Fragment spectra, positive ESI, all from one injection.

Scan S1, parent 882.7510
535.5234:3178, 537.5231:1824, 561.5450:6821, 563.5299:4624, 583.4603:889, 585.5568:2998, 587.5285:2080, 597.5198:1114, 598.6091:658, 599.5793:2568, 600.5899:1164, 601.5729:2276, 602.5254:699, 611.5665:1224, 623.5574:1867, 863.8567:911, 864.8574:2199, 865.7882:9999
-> The ion is C56H100NO6+. RT = 27.1 min

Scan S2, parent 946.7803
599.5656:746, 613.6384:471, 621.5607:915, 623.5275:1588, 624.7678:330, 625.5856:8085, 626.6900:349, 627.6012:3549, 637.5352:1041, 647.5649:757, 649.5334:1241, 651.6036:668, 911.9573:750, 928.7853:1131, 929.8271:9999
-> Best ion formula, uncertain: C61H104NO6+. RT = 27.1 min

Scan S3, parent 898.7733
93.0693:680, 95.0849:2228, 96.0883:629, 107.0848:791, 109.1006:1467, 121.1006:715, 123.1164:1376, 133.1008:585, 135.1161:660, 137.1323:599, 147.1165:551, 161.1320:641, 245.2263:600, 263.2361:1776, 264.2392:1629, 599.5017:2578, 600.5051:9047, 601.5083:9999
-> The ion is C57H102NO6+. The selected precursor is its M+2 isotope peak. RT = 27.1 min

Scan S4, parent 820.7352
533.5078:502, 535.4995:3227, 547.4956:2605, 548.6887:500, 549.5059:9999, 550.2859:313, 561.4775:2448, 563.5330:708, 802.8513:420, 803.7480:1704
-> Best ion formula, uncertain: C51H98NO6+. RT = 27.2 min

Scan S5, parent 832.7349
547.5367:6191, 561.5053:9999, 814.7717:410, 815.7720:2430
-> Best ion formula, uncertain: C52H98NO6+. Confidence 0.65. RT = 27.0 min.
Peaks:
- 561.5053 = C33H69O6+

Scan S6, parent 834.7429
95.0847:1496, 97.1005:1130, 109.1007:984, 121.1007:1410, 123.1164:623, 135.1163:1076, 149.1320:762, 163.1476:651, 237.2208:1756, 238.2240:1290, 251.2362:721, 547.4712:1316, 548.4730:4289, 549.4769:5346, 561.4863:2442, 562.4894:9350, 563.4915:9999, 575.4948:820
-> By mass alone: 163.1476 C12H19+, 149.1320 C11H17+, 135.1163 C10H15+, 123.1164 C9H15+, 121.1007 C9H13+, 109.1007 C8H13+, 97.1005 C7H13+, 95.0847 C7H11+. RT = 27.1 min

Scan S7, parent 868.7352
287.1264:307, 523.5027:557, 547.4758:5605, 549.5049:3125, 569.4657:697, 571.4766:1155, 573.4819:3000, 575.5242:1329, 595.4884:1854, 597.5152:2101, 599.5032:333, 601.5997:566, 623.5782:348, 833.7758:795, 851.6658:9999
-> Best ion formula, uncertain: C55H98NO6+. RT = 26.9 min

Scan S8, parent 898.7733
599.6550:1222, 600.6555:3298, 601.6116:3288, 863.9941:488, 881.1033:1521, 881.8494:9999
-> Best ion formula, uncertain: C57H102NO6+. The selected precursor is its M+2 isotope peak. RT = 27.1 min

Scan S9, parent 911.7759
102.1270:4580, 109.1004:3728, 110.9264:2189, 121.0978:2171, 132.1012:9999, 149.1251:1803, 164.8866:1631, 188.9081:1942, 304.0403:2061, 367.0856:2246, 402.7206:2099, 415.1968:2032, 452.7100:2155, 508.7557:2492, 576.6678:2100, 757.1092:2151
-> The ion is C57H103N2O6+. This ion alone may not settle the call. RT = 27.2 min

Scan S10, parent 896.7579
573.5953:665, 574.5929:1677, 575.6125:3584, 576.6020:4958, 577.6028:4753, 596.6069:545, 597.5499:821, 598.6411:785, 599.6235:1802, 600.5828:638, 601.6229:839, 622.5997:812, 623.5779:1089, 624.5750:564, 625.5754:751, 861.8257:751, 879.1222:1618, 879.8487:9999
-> Best ion formula, uncertain: C57H100NO6+. The selected precursor is its M+2 isotope peak. RT = 27.0 min

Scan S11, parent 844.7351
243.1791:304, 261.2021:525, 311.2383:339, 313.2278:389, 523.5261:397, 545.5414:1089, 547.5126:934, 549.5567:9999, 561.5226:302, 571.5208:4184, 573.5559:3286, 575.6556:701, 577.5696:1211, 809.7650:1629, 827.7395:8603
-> Best ion formula, uncertain: C53H98NO6+. RT = 27.2 min

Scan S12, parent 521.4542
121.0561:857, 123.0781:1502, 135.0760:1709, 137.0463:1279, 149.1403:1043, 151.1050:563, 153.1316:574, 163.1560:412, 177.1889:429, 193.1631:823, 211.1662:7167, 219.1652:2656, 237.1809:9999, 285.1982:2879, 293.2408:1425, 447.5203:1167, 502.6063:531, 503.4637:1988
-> The ion is C33H61O4+. A better scan would help confirm this. RT = 26.9 min

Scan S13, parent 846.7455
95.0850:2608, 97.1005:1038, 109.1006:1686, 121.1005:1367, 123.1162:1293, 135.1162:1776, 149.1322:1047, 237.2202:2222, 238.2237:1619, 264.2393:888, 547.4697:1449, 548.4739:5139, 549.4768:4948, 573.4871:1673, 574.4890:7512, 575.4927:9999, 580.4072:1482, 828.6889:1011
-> Best ion formula, uncertain: C53H98NO6+. The selected precursor is its M+2 isotope peak. RT = 26.9 min

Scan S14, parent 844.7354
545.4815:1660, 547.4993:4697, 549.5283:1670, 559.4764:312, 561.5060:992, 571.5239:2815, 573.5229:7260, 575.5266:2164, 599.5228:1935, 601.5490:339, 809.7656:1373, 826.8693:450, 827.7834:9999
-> Best ion formula, uncertain: C53H98NO6+. RT = 27.1 min

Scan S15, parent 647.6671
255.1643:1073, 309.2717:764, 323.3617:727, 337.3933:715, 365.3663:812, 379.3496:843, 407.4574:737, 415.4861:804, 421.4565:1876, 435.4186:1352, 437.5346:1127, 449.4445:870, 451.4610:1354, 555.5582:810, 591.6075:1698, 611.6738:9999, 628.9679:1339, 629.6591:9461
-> Best ion formula, uncertain: C44H87O2+. RT = 26.9 min

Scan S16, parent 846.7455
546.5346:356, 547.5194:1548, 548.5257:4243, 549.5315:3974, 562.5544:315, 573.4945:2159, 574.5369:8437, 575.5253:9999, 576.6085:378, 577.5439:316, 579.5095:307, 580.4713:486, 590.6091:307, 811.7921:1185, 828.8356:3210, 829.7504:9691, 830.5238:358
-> Best ion formula, uncertain: C53H98NO6+. The selected precursor is its M+2 isotope peak. RT = 26.9 min

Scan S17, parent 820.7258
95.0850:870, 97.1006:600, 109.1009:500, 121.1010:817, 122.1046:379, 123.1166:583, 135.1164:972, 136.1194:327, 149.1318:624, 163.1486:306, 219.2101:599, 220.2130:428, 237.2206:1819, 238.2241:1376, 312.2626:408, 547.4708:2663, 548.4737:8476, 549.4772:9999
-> By mass alone: 149.1318 C11H17+, 135.1164 C10H15+, 123.1166 C9H15+, 121.1010 C9H13+, 109.1009 C8H13+, 97.1006 C7H13+, 95.0850 C7H11+. RT = 26.9 min

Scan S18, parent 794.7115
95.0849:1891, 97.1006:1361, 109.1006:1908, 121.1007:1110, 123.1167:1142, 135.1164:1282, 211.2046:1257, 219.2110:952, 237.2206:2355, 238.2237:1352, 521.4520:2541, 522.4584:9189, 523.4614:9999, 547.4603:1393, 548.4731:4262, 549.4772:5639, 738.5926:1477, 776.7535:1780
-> Best ion formula, uncertain: C49H94NO6+. The selected precursor is its M+2 isotope peak. RT = 26.9 min

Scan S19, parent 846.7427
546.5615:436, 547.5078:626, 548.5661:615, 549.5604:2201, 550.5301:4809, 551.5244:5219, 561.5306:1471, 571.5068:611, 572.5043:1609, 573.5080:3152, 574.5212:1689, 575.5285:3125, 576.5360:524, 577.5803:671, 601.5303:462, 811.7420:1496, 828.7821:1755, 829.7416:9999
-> Best ion formula, uncertain: C53H98NO6+. The selected precursor is its M+2 isotope peak. RT = 27.2 min

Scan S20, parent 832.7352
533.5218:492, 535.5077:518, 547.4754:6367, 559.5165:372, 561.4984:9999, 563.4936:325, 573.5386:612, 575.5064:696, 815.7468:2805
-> The ion is C52H98NO6+. RT = 27.2 min

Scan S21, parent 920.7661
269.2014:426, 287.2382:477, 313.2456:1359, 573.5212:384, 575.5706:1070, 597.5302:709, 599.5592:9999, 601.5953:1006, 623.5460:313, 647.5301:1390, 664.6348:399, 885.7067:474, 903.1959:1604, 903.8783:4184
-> Best ion formula, uncertain: C59H102NO6+. RT = 27.3 min

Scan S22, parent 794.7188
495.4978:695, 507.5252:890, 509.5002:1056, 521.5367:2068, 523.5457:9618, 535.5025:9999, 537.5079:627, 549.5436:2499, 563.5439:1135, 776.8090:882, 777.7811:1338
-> The ion is C49H96NO6+. A better scan would help confirm this. RT = 27.2 min

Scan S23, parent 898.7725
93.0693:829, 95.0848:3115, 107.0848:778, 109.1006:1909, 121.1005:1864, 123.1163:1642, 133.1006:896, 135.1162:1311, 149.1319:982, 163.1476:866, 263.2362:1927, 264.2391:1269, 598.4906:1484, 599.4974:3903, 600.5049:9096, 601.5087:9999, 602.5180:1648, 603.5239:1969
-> The ion is C57H102NO6+. The selected precursor is its M+2 isotope peak. RT = 27.2 min

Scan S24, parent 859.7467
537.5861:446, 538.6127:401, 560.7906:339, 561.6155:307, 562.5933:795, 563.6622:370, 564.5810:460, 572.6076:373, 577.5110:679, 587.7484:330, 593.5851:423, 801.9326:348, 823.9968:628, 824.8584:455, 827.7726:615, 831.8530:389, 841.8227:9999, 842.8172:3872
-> Best ion formula, uncertain: C53H99N2O6+. This ion alone may not settle the call. RT = 27.0 min

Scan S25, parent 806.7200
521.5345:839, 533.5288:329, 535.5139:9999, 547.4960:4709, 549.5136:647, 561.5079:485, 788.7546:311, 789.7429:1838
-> Best ion formula, uncertain: C50H96NO6+. RT = 27.0 min

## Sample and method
Source given for the study: soil microbial community
MS platform: LTQ Orbitrap Velos Pro
Preparation in this study: Soil extracted with MPLEx (chloroform/methanol/water); lipid layer analysed by reversed-phase LC-MS/MS (CSH C18, 34 min gradient) on an LTQ Orbitrap Velos Pro, positive mode, HCD and CID.
Study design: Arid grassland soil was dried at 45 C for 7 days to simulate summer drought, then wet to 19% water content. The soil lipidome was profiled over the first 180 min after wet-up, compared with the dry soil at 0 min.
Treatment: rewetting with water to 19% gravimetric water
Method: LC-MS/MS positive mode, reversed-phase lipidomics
Time: 20 min after wet-up
Material: arid grassland soil
Study: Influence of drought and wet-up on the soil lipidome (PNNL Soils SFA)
